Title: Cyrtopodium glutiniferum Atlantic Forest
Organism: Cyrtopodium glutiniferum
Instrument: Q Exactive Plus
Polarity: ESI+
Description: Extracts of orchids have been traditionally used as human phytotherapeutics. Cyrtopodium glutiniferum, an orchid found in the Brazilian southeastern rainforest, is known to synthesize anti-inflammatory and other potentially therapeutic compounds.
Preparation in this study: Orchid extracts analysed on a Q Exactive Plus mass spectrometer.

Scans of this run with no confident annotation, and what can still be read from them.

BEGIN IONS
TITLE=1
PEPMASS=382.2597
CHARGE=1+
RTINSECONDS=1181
60.045 19 C2H6NO+
79.055 7 C6H7+
81.070 11 C6H9+
87.044 21 C4H7O2+
90.056 31 C3H8NO2+
93.070 12 C7H9+
95.086 21 C7H11+
105.070 10 C8H9+
106.050 29 C3H8NO3+
107.086 11 C8H11+
121.102 10 C9H13+
123.081 7 C8H11O+
123.117 10 C9H15+
147.117 6 C11H15+
179.143 9 C12H19O+
241.197 7 C18H25+
249.222 20 C17H29O+
275.200 8
277.217 57 C18H29O2+
278.218 7
364.250 45 C21H34NO4+
382.259 100 precursor
END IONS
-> Ion C21H36NO5+, likely [M+H]+ of C21H35NO5; structure open. Class: Carboxylic acids and derivatives. This scan alone may not settle the call.

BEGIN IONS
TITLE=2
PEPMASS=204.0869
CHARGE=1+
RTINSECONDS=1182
57.071 16 C4H9+
60.045 6 C2H6NO+
69.034 32 C4H5O+
80.050 6 C5H6N+
81.034 42 C5H5O+
84.045 20 C4H6NO+
85.029 76 C4H5O2+
97.029 72 C5H5O2+
98.061 15 C5H8NO+
99.045 18 C5H7O2+
108.045 7 C6H6NO+
109.029 31 C6H5O2+
126.056 30 C6H8NO2+
127.039 39 C6H7O3+
144.066 26 C6H10NO3+
145.102 6
149.024 100
162.076 24 C6H12NO4+
164.071 6
176.070 6
187.088 28
204.084 20
END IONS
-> Composition C8H14NO5+; not identified further.

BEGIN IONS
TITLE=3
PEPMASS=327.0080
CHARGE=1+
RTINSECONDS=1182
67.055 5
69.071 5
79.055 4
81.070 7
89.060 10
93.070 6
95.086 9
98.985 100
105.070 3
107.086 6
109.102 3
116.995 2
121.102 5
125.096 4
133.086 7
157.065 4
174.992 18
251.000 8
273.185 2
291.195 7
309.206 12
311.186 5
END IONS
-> Ion formula probably C9H19Cl3O4P+. This scan alone may not settle the call.
